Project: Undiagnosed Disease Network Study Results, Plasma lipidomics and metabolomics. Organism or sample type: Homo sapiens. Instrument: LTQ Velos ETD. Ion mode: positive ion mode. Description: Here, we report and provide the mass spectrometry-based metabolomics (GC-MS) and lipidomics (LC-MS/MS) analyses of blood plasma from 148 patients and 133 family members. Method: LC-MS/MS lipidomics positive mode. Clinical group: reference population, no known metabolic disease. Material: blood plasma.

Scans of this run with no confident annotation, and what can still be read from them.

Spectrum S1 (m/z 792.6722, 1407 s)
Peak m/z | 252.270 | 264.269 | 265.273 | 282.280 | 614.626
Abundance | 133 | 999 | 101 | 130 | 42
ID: Probably HexCer 42:2;O2, C48H91NO8, as [M+H-H2O]+.
Peak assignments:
  614.626 = C42H80NO+
  282.280 = C18H36NO+
  264.269 = C18H34N+
  252.270 = C17H34N+

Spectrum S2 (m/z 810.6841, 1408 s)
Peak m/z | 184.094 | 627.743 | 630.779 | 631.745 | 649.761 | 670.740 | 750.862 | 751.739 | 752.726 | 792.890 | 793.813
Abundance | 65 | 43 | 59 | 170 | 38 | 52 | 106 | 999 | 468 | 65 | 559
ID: Composition C48H92NO8+; not identified further. This scan alone may not settle the call. Much of the strong signal is not assigned to this ion.

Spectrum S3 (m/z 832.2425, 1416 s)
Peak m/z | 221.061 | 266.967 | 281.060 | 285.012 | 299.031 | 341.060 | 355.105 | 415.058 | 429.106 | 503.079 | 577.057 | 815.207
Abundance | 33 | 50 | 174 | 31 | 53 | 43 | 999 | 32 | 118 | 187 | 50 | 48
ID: Reads as siloxane background ion. This scan alone may not settle the call.

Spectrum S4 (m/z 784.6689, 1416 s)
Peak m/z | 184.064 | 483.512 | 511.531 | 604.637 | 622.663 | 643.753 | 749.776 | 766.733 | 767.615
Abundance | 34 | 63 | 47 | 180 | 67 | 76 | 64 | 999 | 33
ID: Best ion formula, uncertain: C46H90NO8+. This scan alone may not settle the call. Much of the strong signal is not assigned to this ion.

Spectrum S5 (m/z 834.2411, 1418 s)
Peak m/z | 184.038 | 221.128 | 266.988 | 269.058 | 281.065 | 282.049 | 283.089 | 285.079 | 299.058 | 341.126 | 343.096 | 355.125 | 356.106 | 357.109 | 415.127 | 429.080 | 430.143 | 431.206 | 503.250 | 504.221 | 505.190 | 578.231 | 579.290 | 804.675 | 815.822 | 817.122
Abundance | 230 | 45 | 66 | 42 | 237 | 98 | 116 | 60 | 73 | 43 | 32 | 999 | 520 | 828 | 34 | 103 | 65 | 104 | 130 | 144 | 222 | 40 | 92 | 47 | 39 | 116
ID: Reads as siloxane background ion. This scan alone may not settle the call.

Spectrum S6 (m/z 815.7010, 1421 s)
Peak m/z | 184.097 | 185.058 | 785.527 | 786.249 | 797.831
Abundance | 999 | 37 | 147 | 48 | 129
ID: Probably SM 42:1;O2, C47H95N2O6P, as [M+H]+.
Peak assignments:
  184.097 = C9H14NO3+

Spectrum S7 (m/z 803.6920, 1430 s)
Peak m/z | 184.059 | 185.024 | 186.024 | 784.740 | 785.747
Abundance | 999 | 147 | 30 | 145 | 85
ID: Best ion formula, uncertain: C46H94N2O6P+. The selected precursor is its M+2 isotope peak.

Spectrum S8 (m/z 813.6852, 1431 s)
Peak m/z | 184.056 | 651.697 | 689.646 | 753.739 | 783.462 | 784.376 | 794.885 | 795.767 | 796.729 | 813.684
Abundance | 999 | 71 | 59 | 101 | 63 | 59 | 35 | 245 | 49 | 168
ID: Best ion formula, uncertain: C47H94N2O6P+. This scan alone may not settle the call. Much of the strong signal is not assigned to this ion.

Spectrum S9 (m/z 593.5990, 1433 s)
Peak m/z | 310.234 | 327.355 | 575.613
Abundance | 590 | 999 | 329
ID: Best ion formula, uncertain: C38H77N2O2+. This scan alone may not settle the call. Much of the strong signal is not assigned to this ion.

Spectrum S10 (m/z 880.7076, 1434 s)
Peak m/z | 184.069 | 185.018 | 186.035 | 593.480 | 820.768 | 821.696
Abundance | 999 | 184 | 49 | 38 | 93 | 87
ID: Best ion formula, uncertain: C52H97NO7P+. The selected precursor is its M+2 isotope peak.

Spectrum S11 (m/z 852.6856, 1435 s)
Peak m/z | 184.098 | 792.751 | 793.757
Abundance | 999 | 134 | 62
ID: Probably PC O-42:4, C50H94NO7P, as [M+H]+. This scan alone may not settle the call.
Peak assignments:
  184.098 = C9H14NO3+

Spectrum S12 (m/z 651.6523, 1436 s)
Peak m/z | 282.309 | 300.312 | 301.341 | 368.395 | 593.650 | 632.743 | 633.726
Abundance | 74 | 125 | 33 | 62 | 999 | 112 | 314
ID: Reads as inorganic or metal-containing ion. This scan alone may not settle the call.

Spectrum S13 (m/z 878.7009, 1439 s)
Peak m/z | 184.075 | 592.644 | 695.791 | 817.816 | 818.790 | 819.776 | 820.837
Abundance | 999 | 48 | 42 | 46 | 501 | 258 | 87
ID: Ion C52H97NO7P+, likely [M+H]+ of C52H96NO7P; structure open.
Peak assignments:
  184.075 = C12H10NO+

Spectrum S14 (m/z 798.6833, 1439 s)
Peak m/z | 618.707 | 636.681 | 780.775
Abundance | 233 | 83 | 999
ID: Composition C47H92NO8+; not identified further. This scan alone may not settle the call. Much of the strong signal is not assigned to this ion.

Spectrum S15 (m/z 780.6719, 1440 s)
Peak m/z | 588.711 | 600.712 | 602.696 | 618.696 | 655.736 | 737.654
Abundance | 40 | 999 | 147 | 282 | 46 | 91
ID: Composition C47H90NO7+; not identified further. This scan alone may not settle the call. Much of the strong signal is not assigned to this ion.

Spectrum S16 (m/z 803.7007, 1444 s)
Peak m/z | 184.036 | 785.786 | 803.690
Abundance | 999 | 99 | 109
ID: Best ion formula, uncertain: C46H96N2O6P+. This scan alone may not settle the call.

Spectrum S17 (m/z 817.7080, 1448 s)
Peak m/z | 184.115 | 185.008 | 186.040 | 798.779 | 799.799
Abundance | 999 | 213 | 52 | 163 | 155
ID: Best ion formula, uncertain: C47H96N2O6P+. The selected precursor is its M+2 isotope peak.

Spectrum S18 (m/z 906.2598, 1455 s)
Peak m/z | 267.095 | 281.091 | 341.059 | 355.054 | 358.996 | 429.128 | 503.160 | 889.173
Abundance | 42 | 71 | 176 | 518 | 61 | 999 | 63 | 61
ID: Reads as siloxane background ion. This scan alone may not settle the call.

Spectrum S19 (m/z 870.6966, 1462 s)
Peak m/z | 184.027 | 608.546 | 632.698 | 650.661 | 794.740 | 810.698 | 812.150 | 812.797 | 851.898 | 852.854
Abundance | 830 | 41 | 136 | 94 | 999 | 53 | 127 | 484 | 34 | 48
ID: Best ion formula, uncertain: C50H97NO8P+. This scan alone may not settle the call.
